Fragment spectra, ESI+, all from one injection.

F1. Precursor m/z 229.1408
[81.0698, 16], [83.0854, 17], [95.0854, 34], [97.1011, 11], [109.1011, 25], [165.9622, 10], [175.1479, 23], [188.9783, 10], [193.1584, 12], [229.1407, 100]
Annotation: Unassigned. Retention time: 10.8 min.

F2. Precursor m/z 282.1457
[73.0284, 52] C3H5O2+, [81.0698, 24] C6H9+, [87.0438, 83] C4H7O2+, [89.0595, 86] C4H9O2+, [208.1304, 65], [231.9010, 61], [241.8844, 46], [254.9167, 25], [259.8941, 27], [282.1445, 100] C13H20N3O4+ (precursor)
Annotation: Ion formula probably C13H20N3O4+. This spectrum alone may not be enough to confirm it. Estimated probability 0.51. Retention time: 10.8 min.

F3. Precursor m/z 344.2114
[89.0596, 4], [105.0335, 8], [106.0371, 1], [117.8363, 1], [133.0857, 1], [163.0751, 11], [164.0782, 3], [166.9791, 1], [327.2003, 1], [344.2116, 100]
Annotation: By mass alone: 133.0857 C6H13O3+, 89.0596 C4H9O2+. Possible markers: 89.0596 (polyethylene glycol unit). Retention time: 10.9 min.

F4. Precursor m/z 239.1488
[73.0284, 16] C3H5O2+, [81.0699, 19] C6H9+, [89.0597, 100] C4H9O2+, [91.0543, 13] C7H7+, [95.0493, 14] C6H7O+, [95.0856, 21] C7H11+, [111.0916, 15], [133.0858, 44] C6H13O3+, [198.0772, 46], [239.1471, 13] C10H23O6+ (precursor)
Annotation: Tentatively pentaethylene glycol, OCCOCCOCCOCCOCCO (C10H22O6, [M+H]+). Estimated probability 0.51. Retention time: 10.9 min.
Possible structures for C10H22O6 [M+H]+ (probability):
pentaethylene glycol, OCCOCCOCCOCCOCCO 51%
other 49%

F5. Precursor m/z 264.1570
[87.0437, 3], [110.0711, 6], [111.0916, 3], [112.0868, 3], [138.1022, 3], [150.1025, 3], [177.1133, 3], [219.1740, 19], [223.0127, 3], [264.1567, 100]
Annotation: By mass alone: 112.0868 C5H10N3+, 111.0916 C6H11N2+, 87.0437 C4H7O2+. Retention time: 10.9 min.

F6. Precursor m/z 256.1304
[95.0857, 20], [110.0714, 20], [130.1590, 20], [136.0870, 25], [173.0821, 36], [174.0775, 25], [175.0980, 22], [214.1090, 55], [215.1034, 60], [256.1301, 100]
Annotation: By mass alone: 174.0775 C8H8N5+, 173.0821 C9H9N4+, 136.0870 C7H10N3+, 130.1590 C8H20N+, 110.0714 C5H8N3+, 95.0857 C7H11+. Possible markers: 110.0714 (histidine immonium). Retention time: 10.9 min.

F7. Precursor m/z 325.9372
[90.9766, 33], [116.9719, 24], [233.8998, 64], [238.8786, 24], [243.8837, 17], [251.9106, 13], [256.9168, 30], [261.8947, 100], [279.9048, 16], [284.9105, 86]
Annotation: Reads as inorganic or metal-containing ion. Estimated probability 0.80. Retention time: 10.9 min.

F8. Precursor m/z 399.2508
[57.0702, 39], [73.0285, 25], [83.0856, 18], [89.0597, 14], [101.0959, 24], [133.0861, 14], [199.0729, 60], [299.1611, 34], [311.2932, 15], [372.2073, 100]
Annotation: By mass alone: 133.0861 C6H13O3+, 101.0959 C6H13O+, 89.0597 C4H9O2+, 83.0856 C6H11+, 73.0285 C3H5O2+, 57.0702 C4H9+. Retention time: 10.9 min.

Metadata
Instrument: Q Exactive
Method: C18 positive ESI Q Exactive Plus
Run type: blank
Dataset: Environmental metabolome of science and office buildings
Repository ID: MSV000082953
